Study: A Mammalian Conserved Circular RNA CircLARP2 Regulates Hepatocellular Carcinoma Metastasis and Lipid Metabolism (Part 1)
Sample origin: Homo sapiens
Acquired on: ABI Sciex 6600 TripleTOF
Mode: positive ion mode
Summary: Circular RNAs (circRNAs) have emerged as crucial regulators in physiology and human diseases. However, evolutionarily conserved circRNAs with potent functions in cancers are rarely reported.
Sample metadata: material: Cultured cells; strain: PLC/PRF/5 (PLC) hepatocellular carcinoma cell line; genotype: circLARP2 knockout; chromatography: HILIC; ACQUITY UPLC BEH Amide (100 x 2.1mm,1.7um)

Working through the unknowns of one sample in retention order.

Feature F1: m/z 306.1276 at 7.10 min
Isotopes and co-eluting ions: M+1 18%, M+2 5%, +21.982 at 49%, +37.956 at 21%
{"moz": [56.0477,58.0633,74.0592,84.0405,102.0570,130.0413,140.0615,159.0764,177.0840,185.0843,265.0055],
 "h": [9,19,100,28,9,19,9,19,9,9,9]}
Ion formula probably C11H20N3O7+. A better scan would help confirm this.
Fragment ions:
  m/z 74.0592 C3H8NO+
  m/z 159.0764 C6H11N2O3+

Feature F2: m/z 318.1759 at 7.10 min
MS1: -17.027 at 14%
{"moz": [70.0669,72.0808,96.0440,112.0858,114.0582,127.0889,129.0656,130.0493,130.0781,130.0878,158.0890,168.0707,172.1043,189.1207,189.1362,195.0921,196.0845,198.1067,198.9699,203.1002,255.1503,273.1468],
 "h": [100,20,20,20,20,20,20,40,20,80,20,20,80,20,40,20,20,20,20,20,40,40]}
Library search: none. No formula scored well. By mass alone: 72.0808 C4H10N+.

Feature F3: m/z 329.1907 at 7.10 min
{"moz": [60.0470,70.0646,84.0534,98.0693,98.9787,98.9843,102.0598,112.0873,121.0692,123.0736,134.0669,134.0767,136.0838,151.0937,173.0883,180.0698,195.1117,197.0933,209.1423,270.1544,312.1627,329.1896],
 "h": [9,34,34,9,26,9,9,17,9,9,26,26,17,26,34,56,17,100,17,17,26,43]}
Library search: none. No formula scored well. By mass alone: 70.0646 C4H8N+. Possible markers: 70.0646 (proline immonium). The spectrum may be mixed.

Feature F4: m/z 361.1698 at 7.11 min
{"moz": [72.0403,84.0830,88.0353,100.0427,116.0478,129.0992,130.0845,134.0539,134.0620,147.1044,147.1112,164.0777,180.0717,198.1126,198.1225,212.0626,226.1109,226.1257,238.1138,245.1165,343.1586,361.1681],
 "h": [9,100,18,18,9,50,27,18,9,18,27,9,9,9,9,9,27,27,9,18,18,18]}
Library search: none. No formula scored well. Neutral losses: H2O to 343.1586. By mass alone: 147.1112 C6H15N2O2+.

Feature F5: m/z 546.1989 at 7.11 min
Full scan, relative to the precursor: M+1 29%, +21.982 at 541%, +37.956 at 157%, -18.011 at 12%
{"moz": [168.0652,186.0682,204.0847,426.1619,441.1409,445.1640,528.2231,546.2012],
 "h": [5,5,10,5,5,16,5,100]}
The ion is C20H36NO16+. A better scan would help confirm this.
Fragment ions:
  m/z 168.0652 C8H10NO3+
  m/z 204.0847 C8H14NO5+
  m/z 426.1619 C16H28NO12+
  m/z 441.1409 C13H29O16+
  m/z 546.2012 C20H36NO16+ precursor

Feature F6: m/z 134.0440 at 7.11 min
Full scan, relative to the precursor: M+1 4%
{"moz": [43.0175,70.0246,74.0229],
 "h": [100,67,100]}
[M+H]+ of C4H7NO4, probably Aspartic acid, NC(CC(=O)O)C(=O)O. Class: Carboxylic acids and derivatives. A better scan would help confirm this.
Possible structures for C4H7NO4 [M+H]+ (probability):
  Aspartic acid, NC(CC(=O)O)C(=O)O: 87%
  none of these: 13%
Fragment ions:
  m/z 43.0175 C2H3O+ (C2H5NO3 lost)
  m/z 74.0229 C2H4NO2+ (C2H4O2 lost)

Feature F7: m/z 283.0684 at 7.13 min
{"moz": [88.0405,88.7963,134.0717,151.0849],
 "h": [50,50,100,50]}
Tentatively Prolylglutamic acid, O=C(O)CCC(NC(=O)C1CCCN1)C(=O)O or a related isomer (C10H16N2O5, [M+K]+). Another ion of the same compound would help confirm this. The spectrum may be mixed.
Fragment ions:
  m/z 88.0405 C3H6NO2+
  m/z 151.0849 C8H11N2O+

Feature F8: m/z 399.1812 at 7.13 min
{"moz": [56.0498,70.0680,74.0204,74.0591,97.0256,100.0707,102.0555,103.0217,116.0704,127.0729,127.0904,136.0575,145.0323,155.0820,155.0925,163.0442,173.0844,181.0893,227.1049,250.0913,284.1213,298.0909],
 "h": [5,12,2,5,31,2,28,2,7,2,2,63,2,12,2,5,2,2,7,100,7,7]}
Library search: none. No formula scored well. By mass alone: 116.0704 C5H10NO2+, 102.0555 C4H8NO2+. The spectrum may be mixed.

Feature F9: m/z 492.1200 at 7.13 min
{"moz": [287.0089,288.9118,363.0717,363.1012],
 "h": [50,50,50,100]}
Ion formula probably C20H19N7NaO7+. Another ion of the same compound would help confirm this. The spectrum may be mixed.

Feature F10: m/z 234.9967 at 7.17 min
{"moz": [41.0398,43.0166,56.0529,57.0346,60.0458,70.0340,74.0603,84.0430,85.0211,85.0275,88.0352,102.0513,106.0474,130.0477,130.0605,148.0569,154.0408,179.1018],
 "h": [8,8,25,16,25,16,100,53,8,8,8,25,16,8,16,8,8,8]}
The ion is C5H9NaO7P+. Another ion of the same compound would help confirm this. Much of the strong signal is not assigned to this ion. The spectrum may be mixed.

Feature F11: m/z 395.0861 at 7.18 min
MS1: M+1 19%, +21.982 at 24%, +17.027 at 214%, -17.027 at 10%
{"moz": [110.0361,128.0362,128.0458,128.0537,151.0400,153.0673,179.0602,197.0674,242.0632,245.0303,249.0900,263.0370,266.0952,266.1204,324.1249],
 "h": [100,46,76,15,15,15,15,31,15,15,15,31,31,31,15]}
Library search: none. Candidate ion formulas, none certain: C18H17F2N2O4S+ (95% of fragment height).

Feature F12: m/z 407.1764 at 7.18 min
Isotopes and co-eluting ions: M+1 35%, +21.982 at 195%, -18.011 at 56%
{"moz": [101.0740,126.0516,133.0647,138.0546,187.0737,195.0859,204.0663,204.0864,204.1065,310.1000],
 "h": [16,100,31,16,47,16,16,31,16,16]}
Ion formula probably C15H27N4O9+.
Possible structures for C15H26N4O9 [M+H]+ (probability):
  CC(=O)NC1C(NC(=O)CC(NC(=O)C(C)N)C(=O)O)OC(CO)C(O)C1O (in silico): 12%
  CC(=O)NC1C(NC(=O)CC(N)C(=O)NC(C)C(=O)O)OC(CO)C(O)C1O (in silico): 5%
  CC(=O)NC1C(NC(=O)CC(NCN)C(=O)CC(=O)O)OC(CO)C(O)C1O: 4%
  none of these: 79%
Fragment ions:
  m/z 133.0647 C9H9O+
  m/z 138.0546 C7H8NO2+
  m/z 204.0663 C11H10NO3+
  m/z 204.0864 C8H14NO5+

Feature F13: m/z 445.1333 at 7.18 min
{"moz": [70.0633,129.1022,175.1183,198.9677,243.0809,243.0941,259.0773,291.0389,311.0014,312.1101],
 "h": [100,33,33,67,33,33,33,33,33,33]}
Ion formula probably C15H26KN4O9+. Another ion of the same compound would help confirm this.
Fragment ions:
  m/z 129.1022 C6H13N2O+
  m/z 175.1183 C6H15N4O2+
  m/z 243.0809 C6H15N2O8+
  m/z 243.0941 C5H15N4O7+
  m/z 259.0773 C6H15N2O9+
  m/z 312.1101 C14H18NO7+

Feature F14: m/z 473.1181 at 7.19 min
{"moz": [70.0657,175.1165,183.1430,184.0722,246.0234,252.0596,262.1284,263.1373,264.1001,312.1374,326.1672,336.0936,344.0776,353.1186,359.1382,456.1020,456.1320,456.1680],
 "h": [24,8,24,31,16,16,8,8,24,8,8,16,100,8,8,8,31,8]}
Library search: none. No formula scored well. Neutral losses: C5H7NO3 to 344.0776. By mass alone: 70.0657 C4H8N+. Possible markers: 70.0657 (proline immonium). The spectrum may be mixed.

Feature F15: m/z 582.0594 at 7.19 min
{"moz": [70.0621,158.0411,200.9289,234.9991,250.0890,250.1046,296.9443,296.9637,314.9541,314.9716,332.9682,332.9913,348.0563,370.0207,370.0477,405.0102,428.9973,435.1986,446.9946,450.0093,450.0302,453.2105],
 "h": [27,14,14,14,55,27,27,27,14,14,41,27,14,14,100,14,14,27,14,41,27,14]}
Ion formula probably C15H23N5NaO14P2+. The spectrum may be mixed.

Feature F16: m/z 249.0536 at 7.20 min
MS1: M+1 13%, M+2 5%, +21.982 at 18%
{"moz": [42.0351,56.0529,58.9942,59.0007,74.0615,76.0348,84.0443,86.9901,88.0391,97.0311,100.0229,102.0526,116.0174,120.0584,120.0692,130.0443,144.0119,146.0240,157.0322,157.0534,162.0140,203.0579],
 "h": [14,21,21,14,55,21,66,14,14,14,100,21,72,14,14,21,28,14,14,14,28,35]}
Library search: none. No formula scored well. By mass alone: 88.0391 C3H6NO2+, 84.0443 C4H6NO+, 42.0351 C2H4N+. Possible markers: 84.0443 (glutamate or glutamine fragment).

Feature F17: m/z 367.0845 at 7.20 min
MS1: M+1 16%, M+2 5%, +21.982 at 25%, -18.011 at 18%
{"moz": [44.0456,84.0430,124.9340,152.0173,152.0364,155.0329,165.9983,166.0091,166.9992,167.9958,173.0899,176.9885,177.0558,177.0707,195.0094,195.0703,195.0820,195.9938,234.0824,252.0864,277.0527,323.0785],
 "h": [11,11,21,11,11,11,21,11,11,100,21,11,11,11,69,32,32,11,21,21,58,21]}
Ion formula probably C10H21N2NaO9P+. Another ion of the same compound would help confirm this.

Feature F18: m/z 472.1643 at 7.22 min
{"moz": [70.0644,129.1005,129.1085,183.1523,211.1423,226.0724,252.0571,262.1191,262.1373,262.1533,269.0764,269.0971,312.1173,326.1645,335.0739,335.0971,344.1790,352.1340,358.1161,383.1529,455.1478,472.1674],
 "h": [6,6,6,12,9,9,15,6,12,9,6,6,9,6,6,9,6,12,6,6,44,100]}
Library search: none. No formula scored well. By mass alone: 70.0644 C4H8N+.

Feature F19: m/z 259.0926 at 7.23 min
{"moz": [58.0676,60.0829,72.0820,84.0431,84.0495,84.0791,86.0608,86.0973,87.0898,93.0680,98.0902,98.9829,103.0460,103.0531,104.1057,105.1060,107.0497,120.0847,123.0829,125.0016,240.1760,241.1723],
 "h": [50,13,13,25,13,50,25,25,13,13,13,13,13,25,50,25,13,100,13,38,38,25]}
The ion is C10H15N2O6+. Another ion of the same compound would help confirm this. Much of the strong signal is not assigned to this ion.

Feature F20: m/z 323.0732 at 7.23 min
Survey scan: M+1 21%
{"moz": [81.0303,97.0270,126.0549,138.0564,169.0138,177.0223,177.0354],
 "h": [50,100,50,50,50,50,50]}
Likely formula C11H16N4O5 ([M+K]+, ion C11H16KN4O5+). Class: Carboxylic acids and derivatives. Another ion of the same compound would help confirm this.
Fragment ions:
  m/z 126.0549 C6H8NO2+
  m/z 169.0138 C7H5O5+

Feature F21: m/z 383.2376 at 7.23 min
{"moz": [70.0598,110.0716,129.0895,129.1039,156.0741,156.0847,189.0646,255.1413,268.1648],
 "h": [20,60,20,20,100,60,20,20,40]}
Tentatively CC(C)C(NC(=O)C(N)CCCCN)C(=O)NC(Cc1cnc[nH]1)C(=O)O or a related isomer (C17H30N6O4, [M+H]+). Class: Polypeptides. A better scan would help confirm this. The spectrum may be mixed.
Possible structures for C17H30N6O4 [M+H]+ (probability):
  CC(C)C(NC(=O)C(N)CCCCN)C(=O)NC(Cc1cnc[nH]1)C(=O)O: 56%
  none of these: 44%
Fragment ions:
  m/z 110.0716 C5H8N3+
  m/z 189.0646 C10H9N2O2+
  m/z 268.1648 C13H22N3O3+

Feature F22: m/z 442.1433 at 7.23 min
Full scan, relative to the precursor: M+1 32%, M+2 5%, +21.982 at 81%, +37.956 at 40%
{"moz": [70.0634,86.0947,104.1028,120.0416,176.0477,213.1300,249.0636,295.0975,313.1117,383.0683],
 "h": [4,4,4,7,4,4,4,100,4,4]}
[M+H]+ of C19H19N7O6; best candidate, uncertain: folic acid, Nc1nc(=O)c2nc(CNc3ccc(C(=O)NC(CCC(=O)O)C(=O)O)cc3)cnc2[nH]1.
Possible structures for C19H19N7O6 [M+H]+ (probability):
  folic acid, Nc1nc(=O)c2nc(CNc3ccc(C(=O)NC(CCC(=O)O)C(=O)O)cc3)cnc2[nH]1: 64%
  none of these: 36%
